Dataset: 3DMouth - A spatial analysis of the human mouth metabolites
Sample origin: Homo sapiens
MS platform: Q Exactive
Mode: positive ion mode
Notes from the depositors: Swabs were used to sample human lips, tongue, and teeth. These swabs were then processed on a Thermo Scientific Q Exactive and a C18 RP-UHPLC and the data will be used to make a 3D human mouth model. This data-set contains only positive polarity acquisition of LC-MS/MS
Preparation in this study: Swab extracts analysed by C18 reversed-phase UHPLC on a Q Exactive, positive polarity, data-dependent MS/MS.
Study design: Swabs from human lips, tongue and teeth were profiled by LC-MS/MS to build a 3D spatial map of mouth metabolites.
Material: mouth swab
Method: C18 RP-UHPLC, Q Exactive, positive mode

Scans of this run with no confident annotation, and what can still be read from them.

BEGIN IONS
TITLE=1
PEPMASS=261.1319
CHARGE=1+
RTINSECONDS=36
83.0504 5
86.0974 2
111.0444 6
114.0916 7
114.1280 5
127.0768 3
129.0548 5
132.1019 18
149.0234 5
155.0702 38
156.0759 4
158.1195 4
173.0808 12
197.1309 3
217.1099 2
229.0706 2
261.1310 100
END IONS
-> Small ions: 129.0548 C6H9O3+, 114.1280 C7H16N+, 114.0916 C6H12NO+, 111.0444 C6H7O2+.

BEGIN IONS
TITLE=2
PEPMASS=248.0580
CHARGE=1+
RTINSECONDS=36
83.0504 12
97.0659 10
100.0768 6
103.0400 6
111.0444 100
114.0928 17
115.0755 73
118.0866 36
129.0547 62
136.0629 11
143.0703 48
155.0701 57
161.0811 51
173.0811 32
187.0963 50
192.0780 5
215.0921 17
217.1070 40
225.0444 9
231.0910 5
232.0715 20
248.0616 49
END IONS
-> Small ions: 143.0703 C7H11O3+, 129.0547 C6H9O3+, 118.0866 C5H12NO2+, 115.0755 C6H11O2+, 111.0444 C6H7O2+. Candidate ion formulas, none certain: C9H14NO5S+ (56% of fragment height).

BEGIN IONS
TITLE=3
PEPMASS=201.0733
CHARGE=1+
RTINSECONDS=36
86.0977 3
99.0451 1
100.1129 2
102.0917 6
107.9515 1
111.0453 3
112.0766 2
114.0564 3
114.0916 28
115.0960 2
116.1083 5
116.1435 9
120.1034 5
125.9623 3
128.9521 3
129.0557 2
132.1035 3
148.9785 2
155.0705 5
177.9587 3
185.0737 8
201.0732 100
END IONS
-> Unknown.

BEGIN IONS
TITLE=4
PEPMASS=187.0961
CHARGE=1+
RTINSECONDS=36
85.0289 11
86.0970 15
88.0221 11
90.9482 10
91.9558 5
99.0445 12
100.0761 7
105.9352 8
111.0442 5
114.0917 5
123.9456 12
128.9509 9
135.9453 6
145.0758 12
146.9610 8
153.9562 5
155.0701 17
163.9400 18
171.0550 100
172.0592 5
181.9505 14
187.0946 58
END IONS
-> Small ions: 145.0758 C9H9N2+, 111.0442 C6H7O2+, 99.0445 C5H7O2+, 85.0289 C4H5O2+.

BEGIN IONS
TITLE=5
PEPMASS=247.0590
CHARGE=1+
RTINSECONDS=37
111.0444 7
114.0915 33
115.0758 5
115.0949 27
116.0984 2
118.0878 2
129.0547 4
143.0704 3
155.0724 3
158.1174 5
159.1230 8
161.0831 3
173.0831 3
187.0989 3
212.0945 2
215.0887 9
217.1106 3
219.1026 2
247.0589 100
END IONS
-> Tentative composition C9H12KN4O2+. This ion alone may not settle the call.

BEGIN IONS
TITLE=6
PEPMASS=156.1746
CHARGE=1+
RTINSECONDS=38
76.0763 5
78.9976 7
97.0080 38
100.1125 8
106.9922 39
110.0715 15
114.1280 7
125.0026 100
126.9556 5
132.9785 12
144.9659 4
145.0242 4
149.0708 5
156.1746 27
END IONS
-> Ion formula C10H22N+; adduct and structure open. Some main peaks are unassigned, so the spectrum may be mixed.

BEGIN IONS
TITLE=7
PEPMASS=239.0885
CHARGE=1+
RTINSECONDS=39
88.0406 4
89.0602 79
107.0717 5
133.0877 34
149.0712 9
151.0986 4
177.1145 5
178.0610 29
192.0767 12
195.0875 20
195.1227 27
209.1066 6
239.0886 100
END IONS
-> Tentatively Lactone G (AA-DEG), O=C1CCCCC(=O)OCCOCCO1 (C10H16O5, [M+Na]+). This ion alone may not settle the call. Estimated probability 0.70.
Peaks: 89.0602 = C4H9O2+; 239.0886 = C10H16NaO5+ (precursor)

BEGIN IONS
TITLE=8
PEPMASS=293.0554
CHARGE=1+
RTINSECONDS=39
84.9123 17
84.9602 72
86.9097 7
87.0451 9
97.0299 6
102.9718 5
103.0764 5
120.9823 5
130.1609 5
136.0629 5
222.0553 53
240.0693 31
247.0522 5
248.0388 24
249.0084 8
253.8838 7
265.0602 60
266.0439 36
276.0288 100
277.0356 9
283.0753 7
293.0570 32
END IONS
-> Likely iron adduct ion: FeC10H18N2O3Na+. Estimated probability 0.80.
